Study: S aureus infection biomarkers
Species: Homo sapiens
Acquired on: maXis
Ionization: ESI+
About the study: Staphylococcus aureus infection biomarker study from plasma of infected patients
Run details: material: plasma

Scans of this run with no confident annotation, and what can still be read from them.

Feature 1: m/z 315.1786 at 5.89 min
ms2 = [(125.0224, 1000, "C6H5O3+"), (167.0334, 404, "C8H7O4+"), (139.0343, 135), (97.0270, 113, "C5H5O2+"), (111.0446, 79, "C6H7O2+"), (126.0258, 69), (141.0499, 58), (169.0518, 55), (107.0841, 48, "C8H11+"), (168.0365, 46), (97.0630, 42, "C6H9O+"), (102.0918, 39), (207.1148, 38), (115.0307, 36), (106.0872, 33), (177.0376, 32)]
Call: Ion formula probably C16H27O6+. Estimated probability 0.59.

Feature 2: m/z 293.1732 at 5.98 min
ms2 = [(173.0963, 1000, "C12H13O+"), (145.1013, 542, "C11H13+"), (201.0923, 118), (174.1007, 104), (146.1038, 92), (91.0515, 85), (155.0849, 63, "C12H11+"), (129.0648, 48), (265.1313, 48), (131.0865, 43, "C10H11+"), (143.0867, 41, "C11H11+"), (202.0994, 40), (247.1185, 36), (105.0690, 35), (131.0483, 35), (98.9847, 31), (211.0998, 30), (180.9592, 23), (143.0667, 22), (173.0582, 22), (121.0431, 21)]
Call: C17H25O4+; most likely C17H24O4 as [M+H]+. No structure assigned. Estimated probability 0.89.
Chance of each structure for C17H24O4 [M+H]+: diethyl 2-benzylhexanedioate, CCOC(=O)CCCC(Cc1ccccc1)C(=O)OCC (0.07) | diethyl 2-ethyl-2-(2-phenylethyl)propanedioate, CCOC(=O)C(CC)(CCc1ccccc1)C(=O)OCC (0.04) | not listed (0.89)

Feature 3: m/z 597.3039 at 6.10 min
ms2 = [(337.2734, 1000, "C21H37O3+"), (338.2779, 230), (155.0103, 169, "C3H8O5P+"), (263.2372, 58, "C18H31O+"), (261.0342, 58), (95.0840, 57, "C7H11+"), (109.1003, 52, "C8H13+"), (98.9837, 51, "H4O4P+"), (121.0996, 47, "C9H13+"), (245.2267, 42, "C18H29+"), (335.0746, 41, "C9H20O11P+"), (173.0200, 38), (161.1322, 33), (339.2776, 32), (147.1143, 31), (149.1321, 29), (137.1305, 28), (135.1149, 24), (319.2610, 24), (193.1598, 23), (175.1449, 23), (177.1633, 20)]
Call: Tentatively the lipid LPI 18:2 (C27H49O12P, [M+H]+). Estimated probability 0.66.

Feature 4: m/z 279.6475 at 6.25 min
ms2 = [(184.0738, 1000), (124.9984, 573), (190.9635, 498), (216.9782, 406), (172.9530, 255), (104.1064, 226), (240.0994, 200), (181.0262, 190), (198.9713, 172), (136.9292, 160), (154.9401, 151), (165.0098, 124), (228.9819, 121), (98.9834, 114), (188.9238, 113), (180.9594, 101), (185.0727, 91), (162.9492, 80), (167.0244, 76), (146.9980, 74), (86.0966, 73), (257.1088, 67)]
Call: Formula: undetermined. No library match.

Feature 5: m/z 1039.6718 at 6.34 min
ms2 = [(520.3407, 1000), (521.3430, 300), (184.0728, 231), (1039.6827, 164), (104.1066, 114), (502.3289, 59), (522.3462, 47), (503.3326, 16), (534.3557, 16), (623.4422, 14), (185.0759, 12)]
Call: Ion formula probably C52H101N2O14P2+. Much of the strong signal is not assigned to this ion.

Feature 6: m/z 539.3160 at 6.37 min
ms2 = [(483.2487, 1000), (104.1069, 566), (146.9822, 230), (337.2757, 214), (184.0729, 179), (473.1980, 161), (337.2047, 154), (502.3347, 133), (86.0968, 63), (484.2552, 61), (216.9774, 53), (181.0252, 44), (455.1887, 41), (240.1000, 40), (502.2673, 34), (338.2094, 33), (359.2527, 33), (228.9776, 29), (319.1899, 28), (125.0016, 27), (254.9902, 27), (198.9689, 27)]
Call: Ion formula probably C27H48NaO9+. Another ion of the same compound would help confirm this. Much of the strong signal is not assigned to this ion.

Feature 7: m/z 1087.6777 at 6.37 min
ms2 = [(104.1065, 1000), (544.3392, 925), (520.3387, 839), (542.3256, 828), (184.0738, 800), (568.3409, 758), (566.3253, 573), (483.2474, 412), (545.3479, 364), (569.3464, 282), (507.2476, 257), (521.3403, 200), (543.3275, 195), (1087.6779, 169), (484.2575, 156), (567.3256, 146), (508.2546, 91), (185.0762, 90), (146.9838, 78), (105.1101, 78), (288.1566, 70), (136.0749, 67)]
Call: Ion formula probably C56H101N2O14P2+. Another ion of the same compound would help confirm this. Much of the strong signal is not assigned to this ion.

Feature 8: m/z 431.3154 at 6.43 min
ms2 = [(177.1267, 1000, "C12H17O+"), (395.2915, 277, "C27H39O2+ (2 H2O lost)"), (97.0649, 264, "C6H9O+"), (149.0959, 191, "C10H13O+"), (367.2972, 186, "C26H39O+ (CH2O2 + H2O lost)"), (413.3069, 169, "C27H41O3+ (H2O lost)"), (175.1138, 167), (119.0843, 135, "C9H11+"), (109.1014, 128, "C8H13+"), (135.1141, 123), (121.1028, 119), (159.1166, 118, "C12H15+"), (157.1003, 111, "C12H13+"), (414.3040, 109), (161.1340, 107), (163.1514, 107), (189.1280, 105, "C13H17O+"), (171.1162, 102, "C13H15+"), (241.1927, 100, "C18H25+"), (297.2204, 98, "C21H29O+"), (269.1901, 97, "C19H25O+"), (253.1924, 93, "C19H25+")]
Call: Likely CC(CCCC(C)C1CCC2C3C(O)CC4=CC(=O)CCC4(C)C3CCC12C)C(=O)O (C27H42O4, [M+H]+). Class: Steroids and steroid derivatives. Estimated probability 0.80.
Chance of each structure for C27H42O4 [M+H]+: CC(CCCC(C)C1CCC2C3C(O)CC4=CC(=O)CCC4(C)C3CCC12C)C(=O)O (0.80) | CC(CCCC(C)C1CCC2C3CCC4=CC(=O)C(O)CC4(C)C3CCC12C)C(=O)O (0.07) | not listed (0.13)

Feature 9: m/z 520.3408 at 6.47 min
ms2 = [(184.0735, 1000), (104.1064, 127, "C5H14NO+"), (313.2731, 104, "C19H37O3+"), (146.9820, 89, "C4H4O4P+"), (185.0763, 60), (520.3391, 54, "precursor"), (124.9987, 41, "C2H6O4P+"), (459.2523, 39), (314.2784, 30), (502.3279, 21), (337.2757, 18), (86.0974, 18), (258.1122, 18), (460.2521, 15), (257.2470, 12), (105.1067, 12), (186.0807, 10)]
Call: Tentatively the lipid LPC 18:2 (C26H50NO7P, [M+H]+). Estimated probability 0.54.

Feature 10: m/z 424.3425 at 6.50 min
ms2 = [(424.3446, 1000, "precursor"), (85.0285, 620, "C4H5O2+"), (144.1025, 226, "C7H14NO2+"), (133.1005, 99, "C10H13+"), (263.2422, 76), (213.1153, 72), (343.2028, 61), (109.0995, 55, "C8H13+"), (95.0856, 54, "C7H11+"), (184.0759, 49), (255.1659, 47), (119.0838, 42, "C9H11+"), (151.1491, 42, "C11H19+"), (147.1164, 40, "C11H15+"), (189.1624, 39, "C14H21+"), (123.1117, 39), (141.0842, 37), (149.1322, 36, "C11H17+"), (107.0870, 34, "C8H11+"), (137.1327, 34, "C10H17+"), (105.0692, 33, "C8H9+"), (267.1612, 32, "C15H23O4+")]
Call: Likely the lipid CAR 18:2 (C25H46NO4, [M]+). Estimated probability 0.85.

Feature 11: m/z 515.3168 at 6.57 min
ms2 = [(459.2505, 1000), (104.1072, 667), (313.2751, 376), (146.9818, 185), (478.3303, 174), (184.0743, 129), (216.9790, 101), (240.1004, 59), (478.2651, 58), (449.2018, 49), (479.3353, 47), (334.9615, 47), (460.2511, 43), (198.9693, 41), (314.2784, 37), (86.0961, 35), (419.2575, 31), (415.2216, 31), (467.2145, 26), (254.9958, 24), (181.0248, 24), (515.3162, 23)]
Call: Precursor loses C4H8 to 459.2505. By mass alone: 104.1072 C5H14NO+. Commonly read as 104.1072 (choline), though other structures fit. Formula: undetermined. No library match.

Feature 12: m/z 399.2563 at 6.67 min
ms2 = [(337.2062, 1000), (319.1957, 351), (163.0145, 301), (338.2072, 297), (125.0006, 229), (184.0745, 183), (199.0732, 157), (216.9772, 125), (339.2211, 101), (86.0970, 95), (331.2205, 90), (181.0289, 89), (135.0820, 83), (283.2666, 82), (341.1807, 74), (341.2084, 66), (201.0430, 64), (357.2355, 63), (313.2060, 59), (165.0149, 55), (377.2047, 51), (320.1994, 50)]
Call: Ion formula probably C18H40O7P+. A better scan would help confirm this. Much of the strong signal is not assigned to this ion.

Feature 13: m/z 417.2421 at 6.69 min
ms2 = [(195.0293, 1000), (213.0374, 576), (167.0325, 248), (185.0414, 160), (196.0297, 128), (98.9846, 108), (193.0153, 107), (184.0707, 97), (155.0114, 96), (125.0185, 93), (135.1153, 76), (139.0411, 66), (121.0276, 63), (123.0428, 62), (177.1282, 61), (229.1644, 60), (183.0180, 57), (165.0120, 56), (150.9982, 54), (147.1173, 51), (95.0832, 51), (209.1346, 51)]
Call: Ion formula probably C21H38O6P+. Another ion of the same compound would help confirm this.

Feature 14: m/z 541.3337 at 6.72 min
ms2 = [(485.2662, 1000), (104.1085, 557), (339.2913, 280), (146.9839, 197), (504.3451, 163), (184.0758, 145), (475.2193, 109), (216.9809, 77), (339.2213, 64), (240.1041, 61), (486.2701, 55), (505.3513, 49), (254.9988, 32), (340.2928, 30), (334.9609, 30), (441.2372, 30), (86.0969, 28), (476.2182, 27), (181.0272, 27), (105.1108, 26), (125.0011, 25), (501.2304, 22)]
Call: Precursor loses C4H8 to 485.2662. By mass alone: 104.1085 C5H14NO+. Commonly read as 104.1085 (choline), though other structures fit. Formula: undetermined. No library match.

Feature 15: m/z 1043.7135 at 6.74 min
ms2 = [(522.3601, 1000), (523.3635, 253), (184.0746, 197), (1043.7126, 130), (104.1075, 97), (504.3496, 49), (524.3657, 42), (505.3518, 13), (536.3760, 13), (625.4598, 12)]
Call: Composition C52H105N2O14P2+; not identified further. Much of the strong signal is not assigned to this ion.
